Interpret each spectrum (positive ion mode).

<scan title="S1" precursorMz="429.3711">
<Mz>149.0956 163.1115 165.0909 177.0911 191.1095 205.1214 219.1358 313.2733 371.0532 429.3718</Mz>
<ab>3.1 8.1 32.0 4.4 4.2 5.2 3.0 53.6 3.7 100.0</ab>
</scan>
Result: The ion is C29H49O2+. It comes off at 457 s.

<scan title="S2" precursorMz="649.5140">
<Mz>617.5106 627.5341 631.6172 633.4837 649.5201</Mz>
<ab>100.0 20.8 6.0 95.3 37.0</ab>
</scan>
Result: Likely inorganic or metal-containing ion. It comes off at 478 s.

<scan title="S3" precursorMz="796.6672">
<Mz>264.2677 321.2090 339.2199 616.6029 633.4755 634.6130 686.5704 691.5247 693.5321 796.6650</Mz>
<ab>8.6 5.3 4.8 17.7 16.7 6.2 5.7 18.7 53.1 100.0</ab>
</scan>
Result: Ion formula probably C47H90NO8+. It comes off at 479 s.

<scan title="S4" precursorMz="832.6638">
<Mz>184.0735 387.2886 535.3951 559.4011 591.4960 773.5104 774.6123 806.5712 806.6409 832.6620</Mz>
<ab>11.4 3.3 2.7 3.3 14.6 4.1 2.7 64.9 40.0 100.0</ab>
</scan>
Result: The ion is C48H91NNaO8+. This ion alone may not settle the call. It comes off at 473 s.

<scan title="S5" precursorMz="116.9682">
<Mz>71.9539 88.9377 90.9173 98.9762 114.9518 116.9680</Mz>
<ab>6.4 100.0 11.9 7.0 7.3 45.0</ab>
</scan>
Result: Likely inorganic or metal-containing ion. It comes off at 470 s.

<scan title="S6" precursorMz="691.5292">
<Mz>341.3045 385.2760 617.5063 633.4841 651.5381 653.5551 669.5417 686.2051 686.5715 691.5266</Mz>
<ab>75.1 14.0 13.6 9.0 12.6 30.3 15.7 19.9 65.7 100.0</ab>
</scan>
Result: The ion is C43H72NaO5+. This ion alone may not settle the call. It comes off at 478 s.

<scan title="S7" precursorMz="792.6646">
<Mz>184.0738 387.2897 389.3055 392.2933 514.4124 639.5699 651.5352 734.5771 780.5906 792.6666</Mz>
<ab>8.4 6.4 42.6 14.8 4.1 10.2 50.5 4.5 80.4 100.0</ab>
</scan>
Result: Ion formula probably C48H90NO7+. This scan alone may not settle the call. It comes off at 461 s.

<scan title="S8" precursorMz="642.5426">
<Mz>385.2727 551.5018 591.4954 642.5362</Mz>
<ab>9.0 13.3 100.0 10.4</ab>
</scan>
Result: Ion formula probably C41H72NO4+. It comes off at 473 s.

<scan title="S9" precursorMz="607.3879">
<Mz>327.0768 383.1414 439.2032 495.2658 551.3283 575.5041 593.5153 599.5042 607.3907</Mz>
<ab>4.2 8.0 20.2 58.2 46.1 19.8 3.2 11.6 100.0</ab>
<ann>"C18H16O4P+" "C22H24O4P+" "C26H32O4P+" "C30H40O4P+" "C34H48O4P+ (C4H8 lost)" "" "" "" "C38H56O4P+ precursor"</ann>
</scan>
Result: Ion formula probably C38H56O4P+. It comes off at 455 s.
Ranked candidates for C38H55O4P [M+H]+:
CC(C)(C)c1ccc(OP(=O)(Oc2ccc(C(C)(C)C)cc2C(C)(C)C)Oc2ccc(C(C)(C)C)cc2C(C)(C)C)cc1 (in silico): 0.12
(2-tert-butylphenyl) bis(2,4-ditert-butylphenyl) phosphate, CC(C)(C)c1ccc(OP(=O)(Oc2ccccc2C(C)(C)C)Oc2ccc(C(C)(C)C)cc2C(C)(C)C)c(C(C)(C)C)c1: 0.04
CC(C)(C)CC(C)(C)c1ccc(OP(=O)(Oc2ccc(C(C)(C)C)cc2)Oc2ccc(C(C)(C)CC(C)(C)C)cc2)cc1 (in silico): 0.03
not listed: 0.81

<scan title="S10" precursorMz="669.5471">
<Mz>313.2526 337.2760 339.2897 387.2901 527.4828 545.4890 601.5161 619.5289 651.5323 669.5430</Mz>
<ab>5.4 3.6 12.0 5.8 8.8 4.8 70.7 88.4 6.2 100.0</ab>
<ann>"C22H33O+" "" "C21H39O3+" "C25H39O3+" "C36H63O2+" "" "C39H69O4+ (C4H4O lost)" "C39H71O5+ (C4H2 lost)" "C43H71O4+ (H2O lost)" "C43H73O5+ precursor"</ann>
</scan>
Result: Ion formula probably C43H73O5+. It comes off at 460 s.

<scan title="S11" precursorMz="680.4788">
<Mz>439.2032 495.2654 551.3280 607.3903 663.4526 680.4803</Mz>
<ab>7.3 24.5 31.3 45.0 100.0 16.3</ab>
<ann>"C26H32O4P+" "C30H40O4P+" "C34H48O4P+" "C38H56O4P+ (C4H11N lost)" "C42H64O4P+ (NH3 lost)" "C42H67NO4P+ precursor"</ann>
</scan>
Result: Likely Tris(2,4-di-tert-butylphenyl)phosphate, CC(C)(C)c1ccc(OP(=O)(Oc2ccc(C(C)(C)C)cc2C(C)(C)C)Oc2ccc(C(C)(C)C)cc2C(C)(C)C)c(C(C)(C)C)c1 (C42H63O4P, [M+NH4]+). It comes off at 456 s.
Ranked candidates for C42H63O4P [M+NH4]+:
Tris(2,4-di-tert-butylphenyl)phosphate, CC(C)(C)c1ccc(OP(=O)(Oc2ccc(C(C)(C)C)cc2C(C)(C)C)Oc2ccc(C(C)(C)C)cc2C(C)(C)C)c(C(C)(C)C)c1: 0.73
tris(3,5-ditert-butylphenyl) phosphate, CC(C)(C)c1cc(OP(=O)(Oc2cc(C(C)(C)C)cc(C(C)(C)C)c2)Oc2cc(C(C)(C)C)cc(C(C)(C)C)c2)cc(C(C)(C)C)c1: 0.04
not listed: 0.23

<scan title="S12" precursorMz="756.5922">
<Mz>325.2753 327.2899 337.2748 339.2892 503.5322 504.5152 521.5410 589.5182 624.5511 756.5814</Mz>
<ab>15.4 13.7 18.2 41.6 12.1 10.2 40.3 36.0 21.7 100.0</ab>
<ann>"C20H37O3+" "C20H39O3+" "C21H37O3+" "C21H39O3+" "" "C34H66NO+" "" "C38H69O4+" "C38H75NO3P+" ""</ann>
</scan>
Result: Ion formula probably C43H83NO7P+. This scan alone may not settle the call. It comes off at 465 s.

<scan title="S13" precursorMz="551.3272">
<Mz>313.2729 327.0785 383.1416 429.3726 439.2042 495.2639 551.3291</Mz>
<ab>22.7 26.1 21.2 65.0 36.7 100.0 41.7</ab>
<ann>"" "C18H16O4P+" "C22H24O4P+" "" "C26H32O4P+" "C30H40O4P+ (C4H8 lost)" "C34H48O4P+ precursor"</ann>
</scan>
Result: Likely formula C34H47O4P ([M+H]+, ion C34H48O4P+). It comes off at 457 s.
Ranked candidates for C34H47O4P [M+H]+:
bis(2,4-ditert-butylphenyl) phenyl phosphate, CC(C)(C)c1ccc(OP(=O)(Oc2ccccc2)Oc2ccc(C(C)(C)C)cc2C(C)(C)C)c(C(C)(C)C)c1: 0.27
CC(C)(C)c1ccc(OP(=O)(Oc2ccc(C(C)(C)C)cc2)Oc2ccc(C(C)(C)C)cc2C(C)(C)C)cc1 (in silico): 0.03
not listed: 0.70

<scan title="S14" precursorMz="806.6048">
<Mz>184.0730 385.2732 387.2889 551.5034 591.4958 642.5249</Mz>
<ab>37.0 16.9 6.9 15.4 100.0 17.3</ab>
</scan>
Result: Ion formula probably C47H85NO7P+. It comes off at 473 s.

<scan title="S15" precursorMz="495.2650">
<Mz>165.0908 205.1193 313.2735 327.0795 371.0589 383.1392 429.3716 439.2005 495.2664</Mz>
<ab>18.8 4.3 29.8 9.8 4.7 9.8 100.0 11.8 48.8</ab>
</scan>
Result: Ion formula probably C30H40O4P+. This scan alone may not settle the call. It comes off at 457 s.

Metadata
Organism or sample type: Rattus norvegicus
Preparation in this study: Lipid extraction from supraspinatus muscle.
Material: supraspinatus muscle
Health: rotator cuff tear
Time: 0 days after surgery
Setting: left shoulder
Dataset: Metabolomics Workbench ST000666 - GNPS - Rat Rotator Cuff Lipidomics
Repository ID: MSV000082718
